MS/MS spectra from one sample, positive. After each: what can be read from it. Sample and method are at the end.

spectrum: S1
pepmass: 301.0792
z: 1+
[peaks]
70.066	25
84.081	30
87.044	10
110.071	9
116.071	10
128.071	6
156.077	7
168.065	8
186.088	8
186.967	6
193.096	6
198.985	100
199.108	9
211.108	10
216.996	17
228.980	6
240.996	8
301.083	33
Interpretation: Fragments with one fitting formula: 156.077 C6H10N3O2+, 128.071 C6H10NO2+, 116.071 C5H10NO2+, 110.071 C5H8N3+, 87.044 C4H7O2+, 84.081 C5H10N+, 70.066 C4H8N+. Commonly read as 84.081 (lysine or pipecolate immonium), 70.066 (proline immonium), though other structures fit. Retention 19 s.

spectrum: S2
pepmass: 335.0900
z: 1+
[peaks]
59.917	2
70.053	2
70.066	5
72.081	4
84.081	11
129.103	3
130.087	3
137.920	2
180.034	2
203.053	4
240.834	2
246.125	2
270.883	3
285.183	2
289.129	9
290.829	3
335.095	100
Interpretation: Fragments with one fitting formula: 130.087 C6H12NO2+, 129.103 C6H13N2O+, 84.081 C5H10N+, 72.081 C4H10N+, 70.066 C4H8N+. Commonly read as 84.081 (lysine or pipecolate immonium), 70.066 (proline immonium), though other structures fit. Retention 19 s.

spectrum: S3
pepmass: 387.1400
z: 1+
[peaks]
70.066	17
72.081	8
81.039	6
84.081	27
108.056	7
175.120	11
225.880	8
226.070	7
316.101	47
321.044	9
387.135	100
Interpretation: Fragments with one fitting formula: 84.081 C5H10N+, 72.081 C4H10N+, 70.066 C4H8N+. Commonly read as 84.081 (lysine or pipecolate immonium), 70.066 (proline immonium), though other structures fit. Retention 25 s.

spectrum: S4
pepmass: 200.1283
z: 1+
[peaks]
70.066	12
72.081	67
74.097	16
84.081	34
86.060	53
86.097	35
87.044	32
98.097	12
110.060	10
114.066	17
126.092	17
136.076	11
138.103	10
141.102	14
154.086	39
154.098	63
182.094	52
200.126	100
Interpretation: Mass differences fit C2H6O to 154.086. Fragments with one fitting formula: 154.098 C7H12N3O+, 154.086 C8H12NO2+, 126.092 C7H12NO+, 110.060 C6H8NO+, 98.097 C6H12N+, 87.044 C4H7O2+, 86.097 C5H12N+, 86.060 C4H8NO+, 84.081 C5H10N+, 74.097 C4H12N+, 72.081 C4H10N+, 70.066 C4H8N+. Commonly read as 86.097 (leucine or isoleucine immonium), 84.081 (lysine or pipecolate immonium), 70.066 (proline immonium), though other structures fit. Retention 26 s.

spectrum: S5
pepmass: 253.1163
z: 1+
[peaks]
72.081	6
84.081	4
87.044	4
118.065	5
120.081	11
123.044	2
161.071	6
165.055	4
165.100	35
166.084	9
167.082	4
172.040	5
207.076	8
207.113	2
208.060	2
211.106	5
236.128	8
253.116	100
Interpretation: Tentatively N,N'-Diacetyl-lysine, CC(=O)NCCCCC(NC(C)=O)C(=O)O (C10H18N2O4, [M+Na]+). Likely class: Carboxylic acids and derivatives. Estimated probability 0.69. Retention 29 s.
Possible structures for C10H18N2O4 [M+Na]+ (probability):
- N,N'-Diacetyl-lysine, CC(=O)NCCCCC(NC(C)=O)C(=O)O, p=69%
- something else, p=31%
Peaks:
- m/z 253.116 C10H18N2NaO4+ (precursor)
- m/z 211.106 C8H16N2NaO3+ (C2H2O lost)
- m/z 167.082 C8H11N2O2+ (C2H7NaO2 lost)
- m/z 166.084 C7H13NNaO2+ (C3H5NO2 lost)
- m/z 165.100 C7H14N2NaO+ (C3H4O3 lost)
- m/z 165.055 C9H9O3+ (CH9N2NaO lost)
- m/z 161.071 C9H9N2O+ (CH9NaO3 lost)
- m/z 123.044 C7H7O2+
- m/z 120.081 C8H10N+
- m/z 118.065 C8H8N+
- m/z 87.044 C4H7O2+
- m/z 84.081 C5H10N+
- m/z 72.081 C4H10N+

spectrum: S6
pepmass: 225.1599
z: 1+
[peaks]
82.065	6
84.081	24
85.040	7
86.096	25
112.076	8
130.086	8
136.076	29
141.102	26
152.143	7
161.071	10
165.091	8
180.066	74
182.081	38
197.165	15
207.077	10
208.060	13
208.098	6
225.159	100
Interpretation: Tentative composition C12H21N2O2+. This scan alone may not settle the call. Retention 34 s.

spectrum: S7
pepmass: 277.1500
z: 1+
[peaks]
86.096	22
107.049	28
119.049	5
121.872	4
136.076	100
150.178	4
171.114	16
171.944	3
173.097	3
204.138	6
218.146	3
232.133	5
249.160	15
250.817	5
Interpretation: Tentative formulas, best first: C10H21N4O5+, score 0.30. Fragments with one fitting formula: 86.096 C5H12N+. Commonly read as 86.096 (leucine or isoleucine immonium), though other structures fit. Retention 145 s.

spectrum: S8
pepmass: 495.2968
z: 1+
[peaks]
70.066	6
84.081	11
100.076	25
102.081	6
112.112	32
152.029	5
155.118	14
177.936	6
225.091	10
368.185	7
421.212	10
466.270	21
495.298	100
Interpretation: C28H39N4O4+; most likely C28H38N4O4 as [M+H]+. No structure assigned. Estimated probability 0.88. Retention 150 s.
Possible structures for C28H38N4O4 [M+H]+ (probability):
- O=C1CC2NCCCNCCCCN(CCCN1)C(=O)CCc1ccc(O)c(c1)Oc1ccc2cc1 (in silico), p=13%
- O=C1CC(c2ccc(O)cc2)NCCCNCCCCN(C(=O)C=Cc2ccc(O)cc2)CCCN1, p=3%
- something else, p=84%
Peaks:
- m/z 495.298 C28H39N4O4+ (precursor)
- m/z 466.270 C27H36N3O4+ (CH3N lost)
- m/z 421.212 C25H29N2O4+ (C3H10N2 lost)
- m/z 368.185 C22H26NO4+
- m/z 225.091 C15H13O2+
- m/z 155.118 C8H15N2O+
- m/z 112.112 C7H14N+
- m/z 100.076 C5H10NO+
- m/z 84.081 C5H10N+
- m/z 70.066 C4H8N+

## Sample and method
Sample origin: Mus musculus
MS platform: Q Exactive
Study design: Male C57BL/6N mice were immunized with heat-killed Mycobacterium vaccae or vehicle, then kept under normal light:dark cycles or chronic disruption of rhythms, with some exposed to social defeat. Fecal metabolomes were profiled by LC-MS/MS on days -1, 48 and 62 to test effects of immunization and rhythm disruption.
Sample: strain: C57BL/6N; latitude and longitude as deposited: 40.10 N, 107.25 W; setting: chronic disruption of rhythms; time: day -1; social defeat: SHC; material: feces; method: C18 reverse phase, positive mode, Q Exactive; treatment: vehicle (borate-buffered saline)
Project: ONR Primary - Stool
